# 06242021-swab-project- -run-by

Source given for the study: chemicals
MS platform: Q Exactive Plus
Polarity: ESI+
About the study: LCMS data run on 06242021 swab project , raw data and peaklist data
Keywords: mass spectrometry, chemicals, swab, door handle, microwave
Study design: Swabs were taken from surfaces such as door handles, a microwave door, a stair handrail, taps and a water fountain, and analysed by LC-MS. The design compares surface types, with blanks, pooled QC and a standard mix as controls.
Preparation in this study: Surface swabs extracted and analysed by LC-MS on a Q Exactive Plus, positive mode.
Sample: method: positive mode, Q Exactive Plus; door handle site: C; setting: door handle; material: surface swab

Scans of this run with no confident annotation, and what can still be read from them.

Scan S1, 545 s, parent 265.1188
57.071 ... 0.47 "C4H9+" / 63.976 ... 0.39 / 67.055 ... 0.51 "C5H7+" / 69.071 ... 0.47 "C5H9+" / 81.071 ... 0.69 "C6H9+" / 85.065 ... 0.42 "C5H9O+" / 93.070 ... 0.72 "C7H9+" / 95.086 ... 0.82 "C7H11+" / 107.086 ... 0.66 "C8H11+" / 109.102 ... 0.44 "C8H13+"
232.289 ... 0.43 / 247.133 ... 1.00
ID: Ion formula C13H17N2O4+; adduct and structure open. A better scan would help confirm this.

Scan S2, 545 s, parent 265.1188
55.055 ... 0.41 "C4H7+" / 57.071 ... 0.47 "C4H9+" / 69.070 ... 0.33 "C5H9+" / 81.070 ... 1.00 "C6H9+" / 83.049 ... 0.41 "C5H7O+" / 83.086 ... 0.40 "C6H11+" / 85.065 ... 0.41 "C5H9O+" / 93.070 ... 0.77 "C7H9+" / 95.050 ... 0.48 "C6H7O+" / 95.086 ... 0.63 "C7H11+"
105.071 ... 0.43 "C8H9+" / 192.973 ... 0.41 / 247.133 ... 0.59
ID: Ion formula probably C13H17N2O4+.

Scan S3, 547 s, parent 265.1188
57.071 ... 0.46 "C4H9+" / 67.055 ... 0.65 "C5H7+" / 69.071 ... 1.00 "C5H9+" / 81.070 ... 0.98 "C6H9+" / 83.050 ... 0.44 "C5H7O+" / 93.070 ... 0.57 "C7H9+" / 95.050 ... 0.56 "C6H7O+" / 105.070 ... 0.54 "C8H9+" / 109.065 ... 0.61 "C7H9O+" / 159.853 ... 0.44
175.058 ... 0.48 / 205.124 ... 0.56 / 242.829 ... 0.47
ID: Ion formula probably C13H17N2O4+.

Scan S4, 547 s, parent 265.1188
61.940 ... 0.38 / 66.920 ... 0.35 / 67.055 ... 0.47 "C5H7+" / 81.071 ... 1.00 "C6H9+" / 85.065 ... 0.37 "C5H9O+" / 93.070 ... 0.41 "C7H9+" / 95.086 ... 0.94 "C7H11+" / 109.065 ... 0.50 "C7H9O+" / 119.086 ... 0.45 "C9H11+" / 226.255 ... 0.36
ID: Ion formula probably C13H17N2O4+.

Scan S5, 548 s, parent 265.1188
55.055 ... 0.75 "C4H7+" / 67.055 ... 0.80 "C5H7+" / 69.071 ... 0.76 "C5H9+" / 79.055 ... 0.50 "C6H7+" / 81.071 ... 0.84 "C6H9+" / 83.050 ... 0.43 "C5H7O+" / 91.054 ... 0.42 "C7H7+" / 93.071 ... 0.54 "C7H9+" / 95.086 ... 1.00 "C7H11+" / 109.065 ... 0.58 "C7H9O+"
123.082 ... 0.60 / 207.103 ... 0.44 / 223.060 ... 0.50 / 224.778 ... 0.49 / 232.899 ... 0.45
ID: Ion formula probably C13H17N2O4+.
Chance of each structure for C13H16N2O4 [M+H]+: CCOC(=O)C1C(=O)C(=[N+]=[N-])C(=O)C2CCCCC21: 14% | not listed: 86%

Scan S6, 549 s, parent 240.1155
55.055 ... 0.34 "C4H7+" / 57.071 ... 1.00 "C4H9+" / 58.066 ... 0.22 "C3H8N+" / 67.055 ... 0.23 "C5H7+" / 69.071 ... 0.71 "C5H9+" / 71.086 ... 0.41 "C5H11+" / 79.055 ... 0.14 "C6H7+" / 81.070 ... 0.25 "C6H9+" / 83.086 ... 0.46 "C6H11+" / 85.102 ... 0.28 "C6H13+"
89.060 ... 0.10 / 93.070 ... 0.20 "C7H9+" / 95.086 ... 0.43 "C7H11+" / 97.065 ... 0.10 "C6H9O+" / 97.102 ... 0.20 "C7H13+" / 100.076 ... 0.11 "C5H10NO+" / 107.086 ... 0.12 "C8H11+" / 109.101 ... 0.32 "C8H13+" / 111.080 ... 0.12 "C7H11O+" / 121.101 ... 0.11 "C9H13+"
123.117 ... 0.17 "C9H15+" / 135.117 ... 0.23 "C10H15+" / 149.132 ... 0.11 "C11H17+ loss of C2H2ClNO" / 183.175 ... 0.24 / 205.195 ... 0.35 / 223.205 ... 0.24
ID: Ion formula probably C13H19ClNO+.

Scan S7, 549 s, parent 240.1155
55.055 ... 0.55 "C4H7+" / 57.071 ... 0.71 "C4H9+" / 58.066 ... 0.19 "C3H8N+" / 67.055 ... 0.22 "C5H7+" / 69.070 ... 1.00 "C5H9+" / 71.086 ... 0.38 "C5H11+" / 81.070 ... 0.42 "C6H9+" / 83.050 ... 0.13 "C5H7O+" / 83.086 ... 0.80 "C6H11+" / 85.102 ... 0.15 "C6H13+"
93.070 ... 0.22 "C7H9+" / 95.086 ... 0.55 "C7H11+" / 97.065 ... 0.11 "C6H9O+" / 97.102 ... 0.38 "C7H13+" / 100.076 ... 0.21 "C5H10NO+" / 107.086 ... 0.23 "C8H11+" / 109.102 ... 0.27 "C8H13+" / 111.081 ... 0.14 "C7H11O+" / 111.117 ... 0.15 "C8H15+" / 114.092 ... 0.24 "C6H12NO+"
121.101 ... 0.20 "C9H13+" / 123.117 ... 0.21 "C9H15+" / 125.096 ... 0.10 "C8H13O+" / 135.117 ... 0.28 "C10H15+" / 149.132 ... 0.28 "C11H17+ loss of C2H2ClNO" / 183.174 ... 0.10 / 205.195 ... 0.52 / 223.206 ... 0.41
ID: Ion formula probably C13H19ClNO+.

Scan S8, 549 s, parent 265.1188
55.055 ... 0.39 "C4H7+" / 57.071 ... 0.31 "C4H9+" / 67.055 ... 0.62 "C5H7+" / 69.071 ... 0.92 "C5H9+" / 79.055 ... 0.33 "C6H7+" / 81.070 ... 0.84 "C6H9+" / 83.086 ... 0.56 "C6H11+" / 91.055 ... 0.26 "C7H7+" / 93.070 ... 0.35 "C7H9+" / 95.086 ... 1.00 "C7H11+"
97.065 ... 0.26 "C6H9O+" / 97.102 ... 0.30 "C7H13+" / 107.086 ... 0.35 "C8H11+" / 109.065 ... 0.34 "C7H9O+" / 109.101 ... 0.56 "C8H13+" / 121.101 ... 0.55 "C9H13+" / 135.117 ... 0.28 "C10H15+" / 163.095 ... 0.25
ID: Ion formula C13H17N2O4+; adduct and structure open. A better scan would help confirm this.

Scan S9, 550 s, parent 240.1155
55.055 ... 0.39 "C4H7+" / 57.071 ... 0.64 "C4H9+" / 58.066 ... 0.13 "C3H8N+" / 67.055 ... 0.21 "C5H7+" / 69.071 ... 1.00 "C5H9+" / 71.086 ... 0.36 "C5H11+" / 81.070 ... 0.31 "C6H9+" / 83.086 ... 0.78 "C6H11+" / 85.102 ... 0.22 "C6H13+" / 86.060 ... 0.08 "C4H8NO+"
93.070 ... 0.18 "C7H9+" / 95.086 ... 0.47 "C7H11+" / 97.065 ... 0.19 "C6H9O+" / 97.102 ... 0.30 "C7H13+" / 100.076 ... 0.18 "C5H10NO+" / 107.086 ... 0.14 "C8H11+" / 109.101 ... 0.39 "C8H13+" / 111.081 ... 0.17 "C7H11O+" / 111.117 ... 0.15 "C8H15+" / 114.092 ... 0.15 "C6H12NO+"
121.101 ... 0.17 "C9H13+" / 123.117 ... 0.12 "C9H15+" / 125.096 ... 0.09 "C8H13O+" / 135.117 ... 0.16 "C10H15+" / 139.112 ... 0.07 "C9H15O+" / 149.132 ... 0.17 "C11H17+ loss of C2H2ClNO" / 205.195 ... 0.46 / 223.206 ... 0.43
ID: Ion formula probably C13H19ClNO+.

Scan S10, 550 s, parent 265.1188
55.055 ... 0.62 "C4H7+" / 57.071 ... 0.49 "C4H9+" / 67.055 ... 0.42 "C5H7+" / 69.070 ... 0.85 "C5H9+" / 71.050 ... 0.26 "C4H7O+" / 79.055 ... 0.56 "C6H7+" / 81.070 ... 1.00 "C6H9+" / 83.086 ... 0.63 "C6H11+" / 85.944 ... 0.24 / 91.055 ... 0.33 "C7H7+"
93.070 ... 0.26 "C7H9+" / 95.086 ... 0.70 "C7H11+" / 97.065 ... 0.33 "C6H9O+" / 97.101 ... 0.24 "C7H13+" / 107.086 ... 0.37 "C8H11+" / 109.101 ... 0.66 "C8H13+" / 119.085 ... 0.43 "C9H11+" / 123.117 ... 0.35 "C9H15+" / 137.132 ... 0.31 "C10H17+" / 161.096 ... 0.31 "C11H13O+"
199.791 ... 0.26 / 209.130 ... 0.24 / 247.242 ... 0.45
ID: Ion formula C13H17N2O4+; adduct and structure open. A better scan would help confirm this.

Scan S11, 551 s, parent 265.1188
55.055 ... 0.91 "C4H7+" / 67.055 ... 0.88 "C5H7+" / 69.070 ... 0.80 "C5H9+" / 79.055 ... 0.40 "C6H7+" / 81.070 ... 1.00 "C6H9+" / 83.086 ... 0.58 "C6H11+" / 85.065 ... 0.34 "C5H9O+" / 86.021 ... 0.32 / 91.055 ... 0.41 "C7H7+" / 93.070 ... 0.49 "C7H9+"
95.049 ... 0.33 "C6H7O+" / 95.086 ... 0.69 "C7H11+" / 97.065 ... 0.46 "C6H9O+" / 97.101 ... 0.59 "C7H13+" / 107.086 ... 0.32 "C8H11+" / 121.102 ... 0.46 "C9H13+" / 135.116 ... 0.34 "C10H15+" / 247.241 ... 0.38
ID: Ion formula C13H17N2O4+; adduct and structure open. A better scan would help confirm this.

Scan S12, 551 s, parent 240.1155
55.055 ... 0.53 "C4H7+" / 57.071 ... 1.00 "C4H9+" / 58.066 ... 0.21 "C3H8N+" / 67.055 ... 0.25 "C5H7+" / 69.070 ... 0.95 "C5H9+" / 71.086 ... 0.46 "C5H11+" / 79.055 ... 0.11 "C6H7+" / 81.070 ... 0.53 "C6H9+" / 83.086 ... 0.71 "C6H11+" / 85.101 ... 0.20 "C6H13+"
93.070 ... 0.18 "C7H9+" / 95.086 ... 0.54 "C7H11+" / 97.065 ... 0.19 "C6H9O+" / 97.102 ... 0.41 "C7H13+" / 100.076 ... 0.26 "C5H10NO+" / 107.086 ... 0.16 "C8H11+" / 109.101 ... 0.30 "C8H13+" / 111.081 ... 0.25 "C7H11O+" / 114.091 ... 0.12 "C6H12NO+" / 114.147 ... 0.10
121.101 ... 0.19 "C9H13+" / 123.117 ... 0.12 "C9H15+" / 125.096 ... 0.09 "C8H13O+" / 128.107 ... 0.17 "C7H14NO+" / 135.117 ... 0.22 "C10H15+" / 149.133 ... 0.21 "C11H17+ loss of C2H2ClNO" / 205.194 ... 0.43 / 223.206 ... 0.31
ID: Ion formula probably C13H19ClNO+.

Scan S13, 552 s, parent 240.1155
55.055 ... 0.39 "C4H7+" / 57.071 ... 1.00 "C4H9+" / 58.066 ... 0.11 "C3H8N+" / 67.055 ... 0.25 "C5H7+" / 69.070 ... 0.76 "C5H9+" / 71.086 ... 0.40 "C5H11+" / 79.054 ... 0.09 "C6H7+" / 81.070 ... 0.43 "C6H9+" / 83.086 ... 0.66 "C6H11+" / 85.101 ... 0.26 "C6H13+"
86.060 ... 0.09 "C4H8NO+" / 93.070 ... 0.20 "C7H9+" / 95.086 ... 0.60 "C7H11+" / 97.065 ... 0.21 "C6H9O+" / 97.101 ... 0.42 "C7H13+" / 100.076 ... 0.21 "C5H10NO+" / 107.086 ... 0.10 "C8H11+" / 109.102 ... 0.36 "C8H13+" / 111.080 ... 0.09 "C7H11O+" / 111.117 ... 0.13 "C8H15+"
114.092 ... 0.14 "C6H12NO+" / 121.101 ... 0.24 "C9H13+" / 135.117 ... 0.19 "C10H15+" / 149.133 ... 0.15 "C11H17+ loss of C2H2ClNO" / 158.154 ... 0.09 / 183.174 ... 0.15 / 205.195 ... 0.39 / 223.205 ... 0.30
ID: Ion formula probably C13H19ClNO+.

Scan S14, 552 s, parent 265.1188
55.055 ... 0.37 "C4H7+" / 57.034 ... 0.27 "C3H5O+" / 57.071 ... 0.28 "C4H9+" / 66.912 ... 0.25 / 67.055 ... 0.35 "C5H7+" / 79.055 ... 0.29 "C6H7+" / 81.071 ... 1.00 "C6H9+" / 93.070 ... 0.47 "C7H9+" / 95.086 ... 0.86 "C7H11+" / 97.065 ... 0.29 "C6H9O+"
97.102 ... 0.37 "C7H13+" / 107.086 ... 0.33 "C8H11+" / 109.102 ... 0.41 "C8H13+" / 111.081 ... 0.50 "C7H11O+" / 121.101 ... 0.35 "C9H13+" / 147.081 ... 0.26 "C10H11O+" / 159.814 ... 0.34 / 249.208 ... 0.28
ID: Ion formula probably C13H17N2O4+.

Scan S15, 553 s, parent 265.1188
55.055 ... 0.68 "C4H7+" / 60.002 ... 0.32 / 67.055 ... 0.46 "C5H7+" / 69.070 ... 0.73 "C5H9+" / 71.086 ... 0.55 "C5H11+" / 81.070 ... 0.84 "C6H9+" / 83.086 ... 0.43 "C6H11+" / 93.070 ... 1.00 "C7H9+" / 95.086 ... 0.62 "C7H11+" / 97.102 ... 0.41 "C7H13+"
109.101 ... 0.62 "C8H13+" / 135.117 ... 0.40 "C10H15+" / 258.987 ... 0.38
ID: Ion formula C13H17N2O4+; adduct and structure open. A better scan would help confirm this.

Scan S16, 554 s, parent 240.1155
55.055 ... 0.45 "C4H7+" / 57.071 ... 1.00 "C4H9+" / 58.066 ... 0.17 "C3H8N+" / 67.055 ... 0.17 "C5H7+" / 69.071 ... 0.74 "C5H9+" / 71.086 ... 0.46 "C5H11+" / 81.071 ... 0.30 "C6H9+" / 83.050 ... 0.14 "C5H7O+" / 83.086 ... 0.48 "C6H11+" / 85.102 ... 0.30 "C6H13+"
93.070 ... 0.26 "C7H9+" / 95.086 ... 0.49 "C7H11+" / 97.102 ... 0.25 "C7H13+" / 100.076 ... 0.18 "C5H10NO+" / 107.086 ... 0.14 "C8H11+" / 109.101 ... 0.42 "C8H13+" / 111.081 ... 0.14 "C7H11O+" / 114.091 ... 0.13 "C6H12NO+" / 121.101 ... 0.23 "C9H13+" / 125.096 ... 0.14 "C8H13O+"
135.117 ... 0.16 "C10H15+" / 205.195 ... 0.19 / 222.938 ... 0.11 / 223.205 ... 0.35
ID: Ion formula probably C13H19ClNO+.

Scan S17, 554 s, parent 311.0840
55.055 ... 0.12 "C4H7+" / 57.071 ... 0.09 "C4H9+" / 57.995 ... 0.04 / 61.054 ... 0.05 / 69.071 ... 0.12 "C5H9+" / 81.070 ... 0.09 "C6H9+" / 81.108 ... 0.05 / 83.086 ... 0.09 "C6H11+" / 83.905 ... 0.06 / 92.050 ... 0.05 "C6H6N+"
95.086 ... 0.15 "C7H11+" / 97.102 ... 0.10 / 108.045 ... 0.16 "C6H6NO+" / 135.044 ... 0.07 "C8H7O2+" / 156.011 ... 0.10 "C6H6NO2S+" / 156.077 ... 0.31 "C6H10N3O2+" / 275.200 ... 0.08 / 293.176 ... 0.07 / 293.210 ... 0.07 / 294.288 ... 0.08
311.081 ... 1.00 "C12H15N4O4S+ (precursor)"
ID: Tentatively Sulfadimethoxine, COc1cc(NS(=O)(=O)c2ccc(N)cc2)nc(OC)n1 or a related isomer (C12H14N4O4S, [M+H]+).
Chance of each structure for C12H14N4O4S [M+H]+: Sulfadimethoxine, COc1cc(NS(=O)(=O)c2ccc(N)cc2)nc(OC)n1: 23% | Sulfadoxine, COc1ncnc(NS(=O)(=O)c2ccc(N)cc2)c1OC: 6% | not listed: 71%

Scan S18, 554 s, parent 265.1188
57.034 ... 0.43 "C3H5O+" / 67.055 ... 0.47 "C5H7+" / 69.071 ... 0.46 "C5H9+" / 81.071 ... 1.00 "C6H9+" / 93.071 ... 0.59 "C7H9+" / 95.086 ... 0.58 "C7H11+" / 97.065 ... 0.45 "C6H9O+" / 231.914 ... 0.38
ID: Ion formula probably C13H17N2O4+.

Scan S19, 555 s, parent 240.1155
55.055 ... 0.24 "C4H7+" / 57.071 ... 1.00 "C4H9+" / 58.066 ... 0.22 "C3H8N+" / 67.055 ... 0.26 "C5H7+" / 69.070 ... 0.31 "C5H9+" / 71.086 ... 0.34 "C5H11+" / 79.055 ... 0.12 "C6H7+" / 81.070 ... 0.36 "C6H9+" / 83.086 ... 0.35 "C6H11+" / 85.102 ... 0.20 "C6H13+"
93.070 ... 0.11 "C7H9+" / 95.086 ... 0.49 "C7H11+" / 97.101 ... 0.15 "C7H13+" / 109.101 ... 0.20 "C8H13+" / 111.117 ... 0.09 "C8H15+" / 125.097 ... 0.10 "C8H13O+" / 182.905 ... 0.10 / 183.175 ... 0.15 / 205.194 ... 0.12 / 223.206 ... 0.22
ID: Likely formula C13H18ClNO ([M+H]+, ion C13H19ClNO+). A better scan would help confirm this.
